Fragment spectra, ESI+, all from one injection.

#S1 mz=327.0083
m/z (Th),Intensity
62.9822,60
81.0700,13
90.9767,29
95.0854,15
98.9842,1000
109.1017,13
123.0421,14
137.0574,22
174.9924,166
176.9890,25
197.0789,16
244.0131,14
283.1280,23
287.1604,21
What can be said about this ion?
Best ion formula, uncertain: C9H19Cl3O4P+. RT = 5.1 min.
Chance of each structure for C9H18Cl3O4P [M+H]+: Tris(1-chloro-2-propyl)phosphate, CC(CCl)OP(=O)(OC(C)CCl)OC(C)CCl, p=0.30; something else, p=0.70

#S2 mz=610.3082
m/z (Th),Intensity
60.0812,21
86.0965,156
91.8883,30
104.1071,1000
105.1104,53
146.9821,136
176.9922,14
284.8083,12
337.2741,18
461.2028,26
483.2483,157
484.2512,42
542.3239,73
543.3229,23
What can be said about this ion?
By mass alone: 104.1071 C5H14NO+, 86.0965 C5H12N+. RT = 5.1 min

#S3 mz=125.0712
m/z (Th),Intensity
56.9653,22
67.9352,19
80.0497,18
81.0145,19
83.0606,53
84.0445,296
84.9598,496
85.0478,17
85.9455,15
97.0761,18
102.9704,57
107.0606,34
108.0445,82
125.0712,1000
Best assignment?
Best ion formula, uncertain: C6H9N2O+. RT = 5.2 min

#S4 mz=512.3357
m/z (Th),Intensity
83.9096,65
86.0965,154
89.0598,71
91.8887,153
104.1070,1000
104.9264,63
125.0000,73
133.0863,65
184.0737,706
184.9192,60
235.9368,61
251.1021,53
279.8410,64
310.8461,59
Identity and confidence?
A weak lead: LPC 16:0;O, C24H50NO8P, [M+H]+. Another ion of the same compound would help confirm this. RT = 4.8 min.
Peak assignments: 86.0965: C5H12N+; 89.0598: C4H9O2+; 104.1070: C5H14NO+; 125.0000: C2H6O4P+; 133.0863: C6H13O3+; 184.0737: C5H15NO4P+

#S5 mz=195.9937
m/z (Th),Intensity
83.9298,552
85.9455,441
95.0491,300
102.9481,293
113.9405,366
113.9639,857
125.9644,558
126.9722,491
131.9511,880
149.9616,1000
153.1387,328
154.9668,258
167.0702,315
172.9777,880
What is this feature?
Reads as inorganic or metal-containing ion. RT = 4.9 min

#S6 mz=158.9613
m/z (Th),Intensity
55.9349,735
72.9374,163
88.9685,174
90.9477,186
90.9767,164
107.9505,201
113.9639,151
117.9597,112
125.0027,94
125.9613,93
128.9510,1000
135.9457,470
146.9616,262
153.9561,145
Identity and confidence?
Reads as inorganic or metal-containing ion. RT = 4.8 min

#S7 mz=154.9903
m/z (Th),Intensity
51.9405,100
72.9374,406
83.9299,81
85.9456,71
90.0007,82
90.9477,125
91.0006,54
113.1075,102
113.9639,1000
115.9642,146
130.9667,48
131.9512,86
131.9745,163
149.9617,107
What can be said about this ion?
Reads as inorganic or metal-containing ion. RT = 5.2 min

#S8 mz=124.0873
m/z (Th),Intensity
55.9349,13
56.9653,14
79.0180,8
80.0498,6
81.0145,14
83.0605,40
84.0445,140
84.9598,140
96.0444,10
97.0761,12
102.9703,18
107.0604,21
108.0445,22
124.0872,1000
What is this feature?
Best ion formula, uncertain: C6H10N3+. The call may need more than this one scan. RT = 5.0 min

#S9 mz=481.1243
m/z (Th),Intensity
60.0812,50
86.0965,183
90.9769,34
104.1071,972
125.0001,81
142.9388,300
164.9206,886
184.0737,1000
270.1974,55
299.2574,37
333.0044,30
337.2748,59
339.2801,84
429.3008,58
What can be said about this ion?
By mass alone: 104.1071 C5H14NO+, 86.0965 C5H12N+. RT = 5.0 min

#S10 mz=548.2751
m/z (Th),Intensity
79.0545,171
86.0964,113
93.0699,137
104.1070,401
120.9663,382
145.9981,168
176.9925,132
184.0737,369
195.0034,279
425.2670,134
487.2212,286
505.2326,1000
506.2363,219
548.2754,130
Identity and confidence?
Best ion formula, uncertain: C27H44NNaO7P+. RT = 5.0 min.
Peak assignments: 79.0545: C6H7+; 86.0964: C5H12N+; 93.0699: C7H9+; 104.1070: C5H14NO+; 145.9981: C2H6NNaO3P+; 176.9925: C3H7NaO5P+; 195.0034: C3H9NaO6P+; 487.2212: C25H37NaO6P+ (loss of C2H7NO); 505.2326: C25H39NaO7P+ (loss of C2H5N); 548.2754: C27H44NNaO7P+ (precursor)

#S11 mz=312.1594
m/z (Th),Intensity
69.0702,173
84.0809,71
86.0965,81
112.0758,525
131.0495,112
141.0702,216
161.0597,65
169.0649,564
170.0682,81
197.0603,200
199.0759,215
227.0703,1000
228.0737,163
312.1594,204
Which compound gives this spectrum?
[M+H]+ of C19H21NO3, probably Piperettine, O=C(C=CC=CC=Cc1ccc2c(c1)OCO2)N1CCCCC1. RT = 5.0 min.
Peak assignments: 69.0702: C5H9+; 84.0809: C5H10N+ tetrahydropyridinium (piperidine type); 86.0965: C5H12N+ (piece *N1CCCCC1); 112.0758: C6H10NO+ (piece *C(=O)N1CCCCC1); 131.0495: C9H7O+; 141.0702: C11H9+; 161.0597: C10H9O2+; 169.0649: C12H9O+; 197.0603: C13H9O2+; 199.0759: C13H11O2+ (piece *C=CC=CC=Cc1ccc2c(c1)OCO2); 227.0703: C14H11O3+ (piece *C(=O)C=CC=CC=Cc1ccc2c(c1)OCO2); 312.1594: C19H22NO3+ (precursor)
Chance of each structure for C19H21NO3 [M+H]+: Piperettine, O=C(C=CC=CC=Cc1ccc2c(c1)OCO2)N1CCCCC1, p=0.72; something else, p=0.28

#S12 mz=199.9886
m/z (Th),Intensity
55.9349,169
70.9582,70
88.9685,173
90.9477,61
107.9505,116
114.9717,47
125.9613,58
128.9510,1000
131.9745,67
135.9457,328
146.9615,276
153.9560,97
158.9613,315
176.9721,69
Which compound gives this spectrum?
Reads as inorganic or metal-containing ion. RT = 4.8 min

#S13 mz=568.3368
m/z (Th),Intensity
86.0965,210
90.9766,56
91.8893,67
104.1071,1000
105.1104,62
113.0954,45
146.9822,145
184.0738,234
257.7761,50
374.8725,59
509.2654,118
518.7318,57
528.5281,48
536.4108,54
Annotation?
A weak lead: LPC 20:3, C28H52NO7P, [M+Na]+. Another ion of the same compound would help confirm this. RT = 5.2 min.
Peak assignments: 86.0965: C5H12N+; 104.1071: C5H14NO+; 113.0954: C7H13O+; 146.9822: C2H5NaO4P+; 509.2654: C25H43NaO7P+ (loss of C3H9N)

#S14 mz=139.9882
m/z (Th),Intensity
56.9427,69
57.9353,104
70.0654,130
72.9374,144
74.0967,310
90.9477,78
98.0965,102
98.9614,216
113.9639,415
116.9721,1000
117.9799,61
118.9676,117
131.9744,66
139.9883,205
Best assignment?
Reads as inorganic or metal-containing ion. RT = 5.2 min

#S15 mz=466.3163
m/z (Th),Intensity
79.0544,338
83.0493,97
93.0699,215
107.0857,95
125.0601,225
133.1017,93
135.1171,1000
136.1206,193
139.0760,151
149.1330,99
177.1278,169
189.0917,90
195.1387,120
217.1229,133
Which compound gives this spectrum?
Likely formula C26H40O6 ([M+NH4]+, ion C26H44NO6+). RT = 5.2 min.
Peak assignments: 79.0544: C6H7+; 83.0493: C5H7O+; 93.0699: C7H9+; 107.0857: C8H11+; 125.0601: C7H9O2+; 133.1017: C10H13+; 135.1171: C10H15+; 139.0760: C8H11O2+; 149.1330: C11H17+; 177.1278: C12H17O+; 189.0917: C12H13O2+; 195.1387: C12H19O2+; 217.1229: C14H17O2+

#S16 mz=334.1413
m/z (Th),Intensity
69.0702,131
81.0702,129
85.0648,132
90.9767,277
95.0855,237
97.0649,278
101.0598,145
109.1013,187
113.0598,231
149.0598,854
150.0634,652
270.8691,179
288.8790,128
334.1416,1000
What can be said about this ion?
Tentatively Piperettine, O=C(C=CC=CC=Cc1ccc2c(c1)OCO2)N1CCCCC1 (C19H21NO3, [M+Na]+). Another ion of the same compound would help confirm this. RT = 5.0 min.
Peak assignments: 69.0702: C5H9+; 81.0702: C6H9+; 85.0648: C5H9O+; 95.0855: C7H11+; 97.0649: C6H9O+; 101.0598: C5H9O2+; 109.1013: C8H13+; 113.0598: C6H9O2+; 149.0598: C9H9O2+; 334.1416: C19H21NNaO3+ (precursor)

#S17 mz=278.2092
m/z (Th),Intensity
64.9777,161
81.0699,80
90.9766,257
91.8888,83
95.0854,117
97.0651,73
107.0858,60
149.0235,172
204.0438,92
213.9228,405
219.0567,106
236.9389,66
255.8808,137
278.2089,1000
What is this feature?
Ion formula C15H29NNaO2+; adduct and structure open. Another ion of the same compound would help confirm this. RT = 4.8 min

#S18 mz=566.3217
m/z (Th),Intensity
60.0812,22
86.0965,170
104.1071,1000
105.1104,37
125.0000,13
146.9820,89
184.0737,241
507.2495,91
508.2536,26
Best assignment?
Likely formula C28H50NO7P ([M+Na]+, ion C28H50NNaO7P+). RT = 5.1 min.
Peak assignments: 86.0965: C5H12N+; 104.1071: C5H14NO+; 146.9820: C2H5NaO4P+; 507.2495: C25H41NaO7P+ (loss of C3H9N)

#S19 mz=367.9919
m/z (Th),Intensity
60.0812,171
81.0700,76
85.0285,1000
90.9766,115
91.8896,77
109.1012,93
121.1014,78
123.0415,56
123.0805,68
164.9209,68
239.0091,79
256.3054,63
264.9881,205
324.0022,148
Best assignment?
Losses from the precursor: CO2 to 324.0022. By mass alone: 123.0805 C8H11O+, 121.1014 C9H13+, 109.1012 C8H13+, 85.0285 C4H5O2+, 81.0700 C6H9+, 60.0812 C3H10N+. RT = 4.8 min

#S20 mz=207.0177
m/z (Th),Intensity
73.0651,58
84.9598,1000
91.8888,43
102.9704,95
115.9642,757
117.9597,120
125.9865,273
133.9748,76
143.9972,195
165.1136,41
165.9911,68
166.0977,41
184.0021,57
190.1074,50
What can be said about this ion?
Reads as inorganic or metal-containing ion. RT = 5.1 min

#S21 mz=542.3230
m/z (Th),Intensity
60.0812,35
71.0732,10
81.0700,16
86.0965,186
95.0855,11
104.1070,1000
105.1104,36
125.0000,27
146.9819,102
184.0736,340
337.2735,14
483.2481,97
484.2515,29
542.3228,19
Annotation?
Likely the lipid LPC 20:5 (C28H48NO7P, [M+H]+). RT = 5.1 min.
Peak assignments: 86.0965: C5H12N+; 104.1070: C5H14NO+; 184.0736: C5H15NO4P+; 542.3228: C28H49NO7P+ (precursor)

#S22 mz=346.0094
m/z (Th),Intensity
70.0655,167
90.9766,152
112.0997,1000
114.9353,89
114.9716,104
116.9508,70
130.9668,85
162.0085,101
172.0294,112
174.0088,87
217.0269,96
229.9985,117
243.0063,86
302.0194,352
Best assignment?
Likely iron adduct ion: FeC10H14N2O8+. RT = 4.8 min

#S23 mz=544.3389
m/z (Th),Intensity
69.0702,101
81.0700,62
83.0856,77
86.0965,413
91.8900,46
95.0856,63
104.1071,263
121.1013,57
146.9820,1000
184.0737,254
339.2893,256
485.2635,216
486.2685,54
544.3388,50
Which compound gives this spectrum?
Likely the lipid LPC 18:1 (C26H52NO7P, [M+Na]+). RT = 5.3 min.
Peak assignments: 69.0702: C5H9+; 81.0700: C6H9+; 83.0856: C6H11+; 86.0965: C5H12N+; 95.0856: C7H11+; 104.1071: C5H14NO+; 121.1013: C9H13+; 146.9820: C2H5NaO4P+; 339.2893: C21H39O3+; 485.2635: C23H43NaO7P+ (loss of C3H9N); 544.3388: C26H52NNaO7P+ (precursor)

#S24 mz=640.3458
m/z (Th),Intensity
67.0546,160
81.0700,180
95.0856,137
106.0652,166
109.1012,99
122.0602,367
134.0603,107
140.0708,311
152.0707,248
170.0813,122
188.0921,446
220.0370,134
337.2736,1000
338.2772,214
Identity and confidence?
Likely formula C29H54NO12P ([M+H]+, ion C29H55NO12P+). RT = 4.9 min.
Peak assignments: 67.0546: C5H7+; 81.0700: C6H9+; 95.0856: C7H11+; 106.0652: C7H8N+; 109.1012: C8H13+; 122.0602: C7H8NO+; 134.0603: C8H8NO+; 140.0708: C7H10NO2+; 152.0707: C8H10NO2+; 170.0813: C8H12NO3+; 188.0921: C8H14NO4+; 220.0370: C7H11NO5P+; 337.2736: C21H37O3+
Chance of each structure for C29H54NO12P [M+H]+: CCCCCC=CCC=CCCCCCCCC(=O)OCC(O)COP(=O)(O)OCCNCC1(O)OCC(O)C(O)C1O, p=0.39; CCCCCC=CCC=CCCCCCCCC(=O)OC(CO)COP(=O)(O)OCCNCC1(O)OCC(O)C(O)C1O, p=0.27; Hexosyl LPE 18:2, CCCCCC=CCC=CCCCCCCCC(=O)OC(CO)COP(=O)(O)OCCNC1OC(CO)C(O)C(O)C1O, p=0.06; something else, p=0.28

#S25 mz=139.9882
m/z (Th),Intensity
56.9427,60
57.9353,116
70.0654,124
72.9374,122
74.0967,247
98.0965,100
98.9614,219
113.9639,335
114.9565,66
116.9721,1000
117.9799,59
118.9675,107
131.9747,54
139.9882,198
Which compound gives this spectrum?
Reads as inorganic or metal-containing ion. RT = 4.8 min

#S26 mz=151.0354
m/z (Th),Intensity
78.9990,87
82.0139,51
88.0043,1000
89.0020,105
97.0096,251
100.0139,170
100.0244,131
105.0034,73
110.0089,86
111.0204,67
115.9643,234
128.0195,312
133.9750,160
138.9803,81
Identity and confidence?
Likely magnesium adduct ion: MgC5H7N2O2+. A better scan would help confirm this. RT = 5.1 min

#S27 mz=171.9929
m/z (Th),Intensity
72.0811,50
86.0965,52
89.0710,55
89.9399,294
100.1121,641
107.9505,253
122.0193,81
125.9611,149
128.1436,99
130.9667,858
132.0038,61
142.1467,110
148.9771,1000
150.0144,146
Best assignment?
Reads as inorganic or metal-containing ion. RT = 5.1 min

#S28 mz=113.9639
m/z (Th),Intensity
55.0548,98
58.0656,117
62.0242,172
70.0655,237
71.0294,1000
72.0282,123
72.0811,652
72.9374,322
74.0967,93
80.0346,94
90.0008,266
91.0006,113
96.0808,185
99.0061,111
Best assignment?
Not annotated. RT = 4.9 min

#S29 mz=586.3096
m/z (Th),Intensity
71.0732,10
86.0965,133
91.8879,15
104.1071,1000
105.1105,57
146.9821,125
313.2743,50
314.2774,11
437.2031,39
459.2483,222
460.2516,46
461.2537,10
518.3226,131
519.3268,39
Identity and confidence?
By mass alone: 104.1071 C5H14NO+, 86.0965 C5H12N+. RT = 5.2 min

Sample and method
Sample origin: Homo sapiens
Mass spectrometer: Q Exactive
Study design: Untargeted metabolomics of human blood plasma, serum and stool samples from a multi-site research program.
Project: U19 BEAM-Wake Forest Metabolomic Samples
Tags: Serum, Plasma, Fecal
